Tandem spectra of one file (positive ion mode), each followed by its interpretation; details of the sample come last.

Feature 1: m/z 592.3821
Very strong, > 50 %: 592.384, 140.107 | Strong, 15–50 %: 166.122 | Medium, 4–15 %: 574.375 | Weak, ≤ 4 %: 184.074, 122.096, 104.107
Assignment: Low-mass fragments fit 166.122 C10H16NO+, 140.107 C8H14NO+. Retention time: 7.9 min.

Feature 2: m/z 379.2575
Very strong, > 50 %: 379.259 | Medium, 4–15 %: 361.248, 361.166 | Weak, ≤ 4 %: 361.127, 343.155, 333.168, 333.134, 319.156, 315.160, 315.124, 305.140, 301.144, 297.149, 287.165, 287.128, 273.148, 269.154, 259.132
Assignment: Precursor loses H2O to 361.248. Retention time: 8.0 min.

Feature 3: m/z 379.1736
Very strong, > 50 %: 379.173 [C20H27O7+ (precursor)] | Strong, 15–50 %: 361.249, 361.166, 315.159 [C19H23O4+ (CH2O2 + H2O lost)] | Medium, 4–15 %: 361.127, 343.155, 335.146, 333.170, 333.133 [C18H21O6+ (C2H6O lost)], 319.156, 319.124, 315.123 [C18H19O5+ (C2H8O2 lost)], 301.143 [C18H21O4+ (C2H6O3 lost)], 297.148 [C19H21O3+ (CH6O4 lost)], 287.127 [C17H19O4+ (C3H8O3 lost)], 273.148 [C17H21O3+], 255.138 [C17H19O2+], 189.091 [C12H13O2+]
Assignment: Composition C20H27O7+; not identified further. Retention time: 8.0 min.

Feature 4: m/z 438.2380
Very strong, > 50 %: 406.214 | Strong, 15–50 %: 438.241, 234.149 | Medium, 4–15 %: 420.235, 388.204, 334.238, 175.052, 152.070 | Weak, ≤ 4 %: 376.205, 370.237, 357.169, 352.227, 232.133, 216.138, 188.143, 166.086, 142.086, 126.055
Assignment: Ranked ion formulas (unconfirmed): C23H37NO5P+ (score 0.17, explains 88%). Precursor loses CH4O to 406.214. Low-mass fragments fit 152.070 C8H10NO2+. Retention time: 8.0 min.

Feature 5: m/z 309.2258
Very strong, > 50 %: 59.049 [C3H7O+] | Strong, 15–50 %: 291.120, 117.091 [C6H13O2+] | Medium, 4–15 %: 291.159, 277.103, 273.147, 273.112, 263.125, 249.110, 245.153, 245.117, 231.137, 231.101, 217.122, 203.106, 175.133 [C9H19O3+], 99.080 [C6H11O+], 57.033 [C3H5O+]
Assignment: [M+H]+ of C15H32O6; probably PPG (5), CC(O)COC(C)COC(C)COC(C)COC(C)CO or a near isomer. Retention time: 8.0 min.
Structure candidates for C15H32O6 [M+H]+, most likely first: PPG (5), CC(O)COC(C)COC(C)COC(C)COC(C)CO 0.43; CC(O)COC(C)COCC(C)OCC(C)OCC(C)O 0.17; CC(O)COCC(C)OC(C)COCC(C)OC(C)CO 0.03; other 0.37

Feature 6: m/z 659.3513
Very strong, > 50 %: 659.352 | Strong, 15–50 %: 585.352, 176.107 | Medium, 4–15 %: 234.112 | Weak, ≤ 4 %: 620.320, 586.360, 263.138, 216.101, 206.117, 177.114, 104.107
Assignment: Ranked ion formulas (unconfirmed): C35H51N2O10+ (score 0.20, explains 92%). Precursor loses C2H2O3 to 585.352. Retention time: 8.2 min.

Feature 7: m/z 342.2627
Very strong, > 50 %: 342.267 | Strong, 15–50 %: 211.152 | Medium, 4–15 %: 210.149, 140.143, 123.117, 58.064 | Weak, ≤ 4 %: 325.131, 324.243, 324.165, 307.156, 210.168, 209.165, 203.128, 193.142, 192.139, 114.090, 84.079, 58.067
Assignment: Low-mass fragments fit 140.143 C9H18N+, 123.117 C9H15+. Retention time: 8.2 min.

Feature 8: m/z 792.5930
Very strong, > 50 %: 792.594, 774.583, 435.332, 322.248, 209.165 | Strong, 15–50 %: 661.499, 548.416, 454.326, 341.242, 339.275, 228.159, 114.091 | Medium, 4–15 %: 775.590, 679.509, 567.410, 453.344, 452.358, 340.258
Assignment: Precursor loses H2O to 774.583. Low-mass fragments fit 114.091 C6H12NO+. Retention time: 8.2 min.

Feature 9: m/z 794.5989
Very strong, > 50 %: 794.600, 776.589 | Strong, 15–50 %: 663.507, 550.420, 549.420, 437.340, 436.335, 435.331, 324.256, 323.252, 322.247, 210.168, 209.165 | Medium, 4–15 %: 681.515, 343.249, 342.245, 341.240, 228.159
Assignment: Precursor loses H2O to 776.589. Retention time: 8.3 min.

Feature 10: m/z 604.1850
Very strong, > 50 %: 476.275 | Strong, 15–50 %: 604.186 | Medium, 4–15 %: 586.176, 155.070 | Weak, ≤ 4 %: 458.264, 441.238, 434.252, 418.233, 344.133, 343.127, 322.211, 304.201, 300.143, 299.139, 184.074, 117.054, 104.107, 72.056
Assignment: Precursor loses H2O to 586.176. Low-mass fragments fit 155.070 C8H11O3+. Retention time: 8.7 min.

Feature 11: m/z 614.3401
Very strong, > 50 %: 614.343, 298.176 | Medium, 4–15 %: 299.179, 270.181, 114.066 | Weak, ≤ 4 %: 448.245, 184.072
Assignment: Ranked ion formulas (unconfirmed): C33H48N3O8+ (score 0.23, explains 100%). Low-mass fragments fit 114.066 C4H8N3O+. Retention time: 8.7 min.

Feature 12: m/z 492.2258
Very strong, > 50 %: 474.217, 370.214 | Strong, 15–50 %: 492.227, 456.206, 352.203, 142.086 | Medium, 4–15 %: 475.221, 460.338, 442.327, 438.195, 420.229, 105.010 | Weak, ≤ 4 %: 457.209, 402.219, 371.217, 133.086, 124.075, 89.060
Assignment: Precursor loses H2O to 474.217, 2 H2O to 456.206. Low-mass fragments fit 142.086 C7H12NO2+. Retention time: 8.7 min.

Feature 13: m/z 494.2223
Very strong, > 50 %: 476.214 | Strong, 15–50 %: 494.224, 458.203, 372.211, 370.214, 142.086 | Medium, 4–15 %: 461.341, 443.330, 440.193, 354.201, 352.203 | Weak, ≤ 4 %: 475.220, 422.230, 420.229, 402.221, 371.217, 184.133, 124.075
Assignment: Precursor loses H2O to 476.214, 2 H2O to 458.203. Low-mass fragments fit 142.086 C7H12NO2+. Retention time: 8.7 min.

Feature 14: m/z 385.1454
Very strong, > 50 %: 385.146 [C16H26NaO9+ (precursor)] | Strong, 15–50 %: 299.110 [C12H20NaO7+ (C4H6O2 lost)], 281.099 [C12H18NaO6+], 213.073 [C8H14NaO5+], 195.063 [C8H12NaO4+] | Weak, ≤ 4 %: 367.229, 367.191, 367.153, 339.158, 311.165, 295.136, 161.096, 149.096, 127.036, 121.064, 109.026
Assignment: Likely CC(O)CC(=O)OC(C)CC(=O)OC(C)CC(=O)OC(C)CC(=O)O (C16H26O9, [M+Na]+). Retention time: 8.8 min.
Structure candidates for C16H26O9 [M+Na]+, most likely first: CC(O)CC(=O)OC(C)CC(=O)OC(C)CC(=O)OC(C)CC(=O)O 0.78; other 0.22

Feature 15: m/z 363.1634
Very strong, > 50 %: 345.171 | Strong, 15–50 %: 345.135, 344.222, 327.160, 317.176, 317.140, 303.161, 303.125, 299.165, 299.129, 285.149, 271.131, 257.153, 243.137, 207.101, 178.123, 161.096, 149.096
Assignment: Composition C16H27O9+; not identified further. This ion alone may not settle the call. Retention time: 8.9 min.

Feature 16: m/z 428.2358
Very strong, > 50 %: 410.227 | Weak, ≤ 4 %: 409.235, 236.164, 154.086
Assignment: Ion formula probably C23H37ClNO4+. What was isolated is the M+2 isotope of that ion. Retention time: 8.9 min.

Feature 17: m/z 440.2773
Very strong, > 50 %: 440.279 [C27H38NO4+ (precursor)] | Strong, 15–50 %: 408.230 [C26H32O4+•] | Weak, ≤ 4 %: 423.274, 422.270, 409.233, 288.196 [C18H26NO2+], 281.102, 193.050, 192.138 [C12H18NO+], 154.086
Assignment: Ion formula probably C27H38NO4+. Retention time: 8.9 min.

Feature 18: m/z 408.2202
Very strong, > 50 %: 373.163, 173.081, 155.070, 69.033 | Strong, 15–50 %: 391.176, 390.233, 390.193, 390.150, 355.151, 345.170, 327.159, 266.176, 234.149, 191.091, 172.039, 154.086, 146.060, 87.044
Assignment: Ranked ion formulas (unconfirmed): C18H34NO9+ (score 0.12, explains 47%). Low-mass fragments fit 155.070 C8H11O3+, 154.086 C8H12NO2+, 87.044 C4H7O2+, 69.033 C4H5O+. Retention time: 8.9 min.

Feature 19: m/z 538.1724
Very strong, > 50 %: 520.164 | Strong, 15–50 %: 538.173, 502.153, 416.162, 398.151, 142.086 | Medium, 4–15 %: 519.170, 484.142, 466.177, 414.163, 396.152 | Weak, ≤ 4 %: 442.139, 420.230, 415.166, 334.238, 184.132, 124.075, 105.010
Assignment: Precursor loses H2O to 520.164, 2 H2O to 502.153. Low-mass fragments fit 142.086 C7H12NO2+. Retention time: 9.0 min.

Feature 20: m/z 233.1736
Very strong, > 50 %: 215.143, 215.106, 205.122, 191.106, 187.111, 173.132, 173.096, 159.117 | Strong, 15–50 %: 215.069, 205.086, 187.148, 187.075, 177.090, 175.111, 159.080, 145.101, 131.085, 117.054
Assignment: Ion formula probably C12H25O4+. This scan alone may not settle the call. Retention time: 9.0 min.

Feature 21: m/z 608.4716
Very strong, > 50 %: 608.474 [C33H62N5O5+ (precursor)], 590.463 [C33H60N5O4+ (H2O lost)] | Strong, 15–50 %: 477.379 [C27H49N4O3+], 326.279 [C18H36N3O2+] | Medium, 4–15 %: 495.389 [C27H51N4O4+], 439.364 [C24H47N4O3+], 364.295 [C21H38N3O2+], 309.253 [C18H33N2O2+], 308.269 [C18H34N3O+], 265.191 [C15H25N2O2+], 213.196 [C12H25N2O+], 209.164 [C12H21N2O+], 196.169 [C12H22NO+], 166.123 [C10H16NO+], 114.091 [C6H12NO+] | Weak, ≤ 4 %: 591.466, 422.336 [C24H44N3O3+], 100.112 [C6H14N+]
Assignment: Ion C33H62N5O5+, likely [M+H]+ of C33H61N5O5; structure open. Retention time: 9.1 min.

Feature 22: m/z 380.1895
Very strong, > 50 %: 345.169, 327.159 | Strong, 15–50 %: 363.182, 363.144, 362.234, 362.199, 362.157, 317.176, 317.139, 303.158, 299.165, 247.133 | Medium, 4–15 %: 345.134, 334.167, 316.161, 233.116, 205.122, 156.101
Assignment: Ion formula probably C16H30NO9+. This ion alone may not settle the call. Retention time: 9.1 min.

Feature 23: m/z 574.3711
Very strong, > 50 %: 166.122 [C10H16NO+] | Strong, 15–50 %: 574.372 [C33H52NO7+ (precursor)], 308.222 [C18H30NO3+] | Medium, 4–15 %: 556.364 | Weak, ≤ 4 %: 184.073, 104.107
Assignment: Ion formula probably C33H52NO7+. This ion alone may not settle the call. Retention time: 9.1 min.

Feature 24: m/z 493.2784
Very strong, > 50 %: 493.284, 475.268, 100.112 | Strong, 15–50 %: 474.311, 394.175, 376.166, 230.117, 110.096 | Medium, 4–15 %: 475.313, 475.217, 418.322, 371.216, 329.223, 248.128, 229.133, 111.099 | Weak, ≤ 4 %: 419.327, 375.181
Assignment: Ranked ion formulas (unconfirmed): C28H37N4O4+ (score 0.53, explains 63%). Top candidate: [M+H]+ of C28H36N4O4. Assuming C28H37N4O4+: assigned ions: 475.268 C28H35N4O3+, 394.175 C22H24N3O4+, 376.166 C22H22N3O3+, 248.128 C14H18NO3+, 230.117 C14H16NO2+, 229.133 C14H17N2O+, 110.096 C7H12N+, 100.112 C6H14N+. Precursor loses H2O to 475.268. Retention time: 9.2 min.

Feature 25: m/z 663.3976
Very strong, > 50 %: 627.377 [C39H51N2O5+ (2 H2O lost)], 615.378 [C38H51N2O5+ (CH4O2 lost)], 208.133 [C12H18NO2+], 196.133 [C11H18NO2+], 192.138 [C12H18NO+], 190.122 [C12H16NO+], 178.122 [C11H16NO+] | Strong, 15–50 %: 645.388 [C39H53N2O6+ (H2O lost)], 174.127 [C12H16N+], 160.112 [C11H14N+] | Medium, 4–15 %: 663.405 [C39H55N2O7+ (precursor)], 421.249, 380.259, 378.243, 250.144, 228.175 [C16H22N+], 162.127 [C11H16N+], 148.112 [C10H14N+]
Assignment: Ion formula probably C39H55N2O7+. Retention time: 9.3 min.

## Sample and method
Source given for the study: environmental samples
MS platform: LTQ Orbitrap Elite
Study design: Bulk seawater dissolved organic matter from a diatom bloom time series (SeaScape2019 Bloom 1+2) was profiled by non-targeted metabolomics. Samples were collected on successive days, with blanks and QC runs.
Extract: solid phase extraction, PPL 200 mg
Material: bulk seawater dissolved organic matter
Dataset: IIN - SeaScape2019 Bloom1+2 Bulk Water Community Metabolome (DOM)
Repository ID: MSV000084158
